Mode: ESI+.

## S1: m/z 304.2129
Tall [>50%]: m/z 215.1282 [C11H19O4+ loss of C4H11NO]
Medium [10-50%]: m/z 216.1326 304.2122 [C15H30NO5+ (precursor)]
Short [<10%]: m/z 125.0951 [C8H13O+] 107.0846 [C8H11+] 197.1161
Annotation: Ion C15H30NO5+, likely [M]+ of C15H30NO5; structure open. RT = 3.8 min.
Structure candidates for C15H30NO5 [M]+, most likely first: 0.18 C[N+](C)(CCO)CCOC(=O)CCCCCCCC(=O)O (in silico); 0.82 other

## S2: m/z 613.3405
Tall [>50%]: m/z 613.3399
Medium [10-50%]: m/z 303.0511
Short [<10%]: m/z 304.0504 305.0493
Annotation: Ion formula C26H54NaO14+; adduct and structure open. Another ion of the same compound would help confirm this. RT = 4.1 min

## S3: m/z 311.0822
Tall [>50%]: m/z 156.0768 [C6H10N3O2+ (*Nc1cc(OC)nc(OC)n1)]
Medium [10-50%]: m/z 156.0110 [C6H6NO2S+ (*S(=O)(=O)c1ccc(N)cc1)] 108.0442 [C6H6NO+] 311.0816 [C12H15N4O4S+ (precursor)] 154.0616 [C6H8N3O2+ (*Nc1cc(OC)nc(OC)n1)] 245.1037 [C12H13N4O2+ loss of H2O2S] 173.0576
Short [<10%]: m/z 218.0233 [C6H8N3O4S+ (*S(=O)(=O)Nc1cc(OC)nc(OC)n1)] 141.0527 157.0795 155.0682 230.0792 127.0500 [C5H7N2O2+] 157.0116 92.0485 246.1064 140.0452 157.0487 99.0525 124.0499 128.0584 247.1162
Annotation: [M+H]+ of C12H14N4O4S, probably Sulfadimethoxine, COc1cc(NS(=O)(=O)c2ccc(N)cc2)nc(OC)n1. RT = 4.8 min.
Structure candidates for C12H14N4O4S [M+H]+, most likely first: 0.78 Sulfadimethoxine, COc1cc(NS(=O)(=O)c2ccc(N)cc2)nc(OC)n1; 0.09 sulphamoprine, COc1cc(OC)nc(NS(=O)(=O)c2ccc(N)cc2)n1; 0.05 Sulfadoxine, COc1ncnc(NS(=O)(=O)c2ccc(N)cc2)c1OC; 0.08 other

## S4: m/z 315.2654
Tall [>50%]: m/z 212.2014 [C13H26NO+]
Medium [10-50%]: m/z 155.1435 [C10H19O+] 213.2037
Short [<10%]: m/z 156.1428 95.0850 137.1331 313.2001
Annotation: [M+H]+ of C17H34N2O3; best candidate, uncertain: carboxymethyl-[3-(decanoylamino)propyl]-dimethylazanium, CCCCCCCCCC(=O)NCCC[N+](C)(C)CC(=O)O. RT = 5.5 min.
Structure candidates for C17H35N2O3 [M+H]+, most likely first: 0.56 carboxymethyl-[3-(decanoylamino)propyl]-dimethylazanium, CCCCCCCCCC(=O)NCCC[N+](C)(C)CC(=O)O; 0.44 other

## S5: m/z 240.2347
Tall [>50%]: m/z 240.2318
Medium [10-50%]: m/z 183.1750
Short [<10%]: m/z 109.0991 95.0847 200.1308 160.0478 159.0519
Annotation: Best ion formula, uncertain: C15H30NO+. This scan alone may not settle the call. RT = 6.2 min

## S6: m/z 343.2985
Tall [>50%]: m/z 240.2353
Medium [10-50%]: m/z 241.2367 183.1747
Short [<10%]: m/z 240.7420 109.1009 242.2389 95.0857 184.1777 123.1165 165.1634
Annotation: Ion formula C19H39N2O3+; adduct and structure open. Another ion of the same compound would help confirm this. Much of the strong signal is not assigned to this ion. RT = 6.2 min

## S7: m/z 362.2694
Tall [>50%]: m/z 240.2325 [C15H30NO+] 307.2724
Medium [10-50%]: m/z 262.2141 241.2345 355.2617
Short [<10%]: m/z 183.1744 [C12H23O+] 337.2591 314.2022 288.1835 126.0518 [C4H9NNaO2+] 301.1348 241.1448 341.2472 353.2470 182.1931 278.1723 [C14H25NNaO3+ loss of C6H12]
Annotation: Best ion formula, uncertain: C20H37NNaO3+. Another ion of the same compound would help confirm this. RT = 6.3 min

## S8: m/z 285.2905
Tall [>50%]: m/z 240.2315 [C15H30NO+ loss of C2H7N]
Medium [10-50%]: m/z 241.2359
Short [<10%]: m/z 285.2883 [C17H37N2O+ (precursor)] 183.1740 [C12H23O+] 230.8768
Annotation: Likely N-[3-(Dimethylamino)propyl]dodecanamide, CCCCCCCCCCCC(=O)NCCCN(C)C or a close isomer (C17H36N2O, [M+H]+). Class: Fatty Acyls. RT = 6.4 min.
Structure candidates for C17H36N2O [M+H]+, most likely first: 0.90 N-[3-(Dimethylamino)propyl]dodecanamide, CCCCCCCCCCCC(=O)NCCCN(C)C; 0.10 other

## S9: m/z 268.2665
Tall [>50%]: m/z 268.2641 [C17H34NO+ (precursor)]
Medium [10-50%]: m/z 211.2045 [C14H27O+ loss of C3H7N]
Short [<10%]: m/z 109.1020 [C8H13+] 103.0534 148.0779 95.0863 [C7H11+] 224.1457
Annotation: Best ion formula, uncertain: C17H34NO+. RT = 7.0 min

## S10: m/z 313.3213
Tall [>50%]: m/z 268.2636 [C17H34NO+ loss of C2H7N]
Medium [10-50%]: m/z 313.3205 [C19H41N2O+ (precursor)] 269.2668
Short [<10%]: m/z 270.2686 211.2076
Annotation: Likely N-[3-(dimethylamino)propyl]tetradecanamide, CCCCCCCCCCCCCC(=O)NCCCN(C)C or a close isomer (C19H40N2O, [M+H]+). RT = 7.1 min.
Structure candidates for C19H40N2O [M+H]+, most likely first: 0.81 N-[3-(dimethylamino)propyl]tetradecanamide, CCCCCCCCCCCCCC(=O)NCCCN(C)C; 0.19 other

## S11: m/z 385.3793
Tall [>50%]: m/z 296.2955 [C19H38NO+ loss of C4H11NO]
Medium [10-50%]: m/z 269.2477 [C17H33O2+] 297.2980
Short [<10%]: m/z 239.2368 [C16H31O+]
Annotation: Ion C23H49N2O2+, likely [M]+ of C23H49N2O2; structure open. Class: Fatty Acyls. RT = 7.7 min.
Structure candidates for C23H49N2O2 [M]+, most likely first: 0.46 CCCCCCCCCCCCCCCC(=O)NCCC[N+](C)(C)CCO; 0.54 other

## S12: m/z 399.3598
Tall [>50%]: m/z 296.2963 [C19H38NO+]
Medium [10-50%]: m/z 297.2991
Short [<10%]: m/z 281.2470 298.3008 239.2365
Annotation: Likely pendecamaine, CCCCCCCCCCCCCCCC(=O)NCCC[N+](C)(C)CC(=O)[O-] or a close isomer (C23H46N2O3, [M+H]+). RT = 7.8 min.
Structure candidates for C23H46N2O3 [M+H]+, most likely first: 0.80 pendecamaine, CCCCCCCCCCCCCCCC(=O)NCCC[N+](C)(C)CC(=O)[O-]; 0.20 other

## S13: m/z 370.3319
Tall [>50%]: m/z 281.2480 [C18H33O2+ loss of C4H11NO]
Medium [10-50%]: m/z 370.3340 [C22H44NO3+ (precursor)] 282.2511
Short [<10%]: m/z 199.1653 268.2589
Annotation: Ion C22H44NO3+, likely [M]+ of C22H44NO3; structure open. RT = 7.9 min.
Structure candidates for C22H44NO3 [M]+, most likely first: 0.19 CCCCCCC=CCCCCCCCC(=O)OCC[N+](C)(C)CCO (in silico); 0.81 other

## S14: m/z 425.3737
Tall [>50%]: m/z 322.3106 [C21H40NO+]
Medium [10-50%]: m/z 307.2646 [C20H35O2+] 323.3127
Short [<10%]: m/z 308.2673 324.3175 95.0841 109.1027 135.1160 265.2499
Annotation: [M+H]+ of C25H48N2O3; a weak lead is CCCCCCCCC=CCCCCCCCC(=O)NCCC[N+](C)(C)CC(=O)[O-] or something close to it. RT = 8.0 min.
Structure candidates for C25H48N2O3 [M+H]+, most likely first: 0.68 CCCCCCCCC=CCCCCCCCC(=O)NCCC[N+](C)(C)CC(=O)[O-]; 0.32 other

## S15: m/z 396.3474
Tall [>50%]: m/z 307.2644 [C20H35O2+ loss of C4H11NO]
Medium [10-50%]: m/z 308.2664 396.3454 [C24H46NO3+ (precursor)]
Short [<10%]: m/z 95.0861 [C7H11+] 199.0744 119.0834 98.9832 309.2677 109.1005 125.0967
Annotation: Best ion formula, uncertain: C24H46NO3+. RT = 8.1 min.
Structure candidates for C24H46NO3 [M]+, most likely first: 0.16 CCCCCC=CCC=CCCCCCCCC(=O)OCC[N+](C)(C)CCO (in silico); 0.84 other

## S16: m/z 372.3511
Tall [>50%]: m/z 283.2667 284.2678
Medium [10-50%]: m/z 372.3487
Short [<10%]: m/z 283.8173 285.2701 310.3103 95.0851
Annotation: Ion formula C22H46NO3+; adduct and structure open. Much of the strong signal is not assigned to this ion. RT = 8.3 min

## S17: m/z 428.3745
Tall [>50%]: m/z 309.2797 [C20H37O2+]
Medium [10-50%]: m/z 310.2823 428.3741 [C25H50NO4+ (precursor)]
Short [<10%]: m/z 311.2854
Annotation: [M]+ of C25H50NO4; a weak lead is CCCCCCCCC=CCCCCCCCC(=O)OCC[N+](C)(CCO)CCO or something close to it. RT = 8.3 min.
Structure candidates for C25H50NO4 [M]+, most likely first: 0.59 CCCCCCCCC=CCCCCCCCC(=O)OCC[N+](C)(CCO)CCO; 0.41 other

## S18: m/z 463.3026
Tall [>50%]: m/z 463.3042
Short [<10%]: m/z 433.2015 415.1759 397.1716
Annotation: Ion formula C25H44NaO6+; adduct and structure open. Another ion of the same compound would help confirm this. RT = 8.5 min

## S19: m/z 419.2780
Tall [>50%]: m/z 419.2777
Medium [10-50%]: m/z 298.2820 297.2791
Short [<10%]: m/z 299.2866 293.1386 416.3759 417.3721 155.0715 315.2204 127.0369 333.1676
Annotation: Best ion formula, uncertain: C23H40NaO5+. Another ion of the same compound would help confirm this. RT = 8.5 min

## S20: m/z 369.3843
Tall [>50%]: m/z 324.3267 [C21H42NO+ loss of C2H7N]
Medium [10-50%]: m/z 283.2643 369.3846 [C23H49N2O+ (precursor)] 325.3315 306.2783
Short [<10%]: m/z 350.3463 326.3326
Annotation: Likely Stearamidopropyl dimethylamine, CCCCCCCCCCCCCCCCCC(=O)NCCCN(C)C or a close isomer (C23H48N2O, [M+H]+). Class: Fatty Acyls. RT = 8.7 min.
Structure candidates for C23H48N2O [M+H]+, most likely first: 0.78 Stearamidopropyl dimethylamine, CCCCCCCCCCCCCCCCCC(=O)NCCCN(C)C; 0.22 other

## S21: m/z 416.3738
Tall [>50%]: m/z 283.2631 [C18H35O2+]
Medium [10-50%]: m/z 284.2658 416.3750 [C24H50NO4+ (precursor)] 297.2757 [C19H37O2+]
Short [<10%]: m/z 285.2726 315.2215 380.3896 95.0840
Annotation: Best ion formula, uncertain: C24H50NO4+. RT = 8.7 min

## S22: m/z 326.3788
Tall [>50%]: m/z 326.3787 [C22H48N+ (precursor)]
Medium [10-50%]: m/z 186.2220 [C12H28N+]
Short [<10%]: m/z 187.2249
Annotation: Didecyl-dimethylammonium, CCCCCCCCCC[N+](C)(C)CCCCCCCCCC or a close isomer (C22H48N, [M]+). Class: Organonitrogen compounds. RT = 8.8 min.
Structure candidates for C22H48N [M]+, most likely first: 0.96 Didecyl-dimethylammonium, CCCCCCCCCC[N+](C)(C)CCCCCCCCCC; 0.04 other

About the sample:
Source given for the study: Homo sapiens
MS platform: maXis
Material: child mattress dust
Health: no asthma
Study: Mattress Dust
Tags: asthma
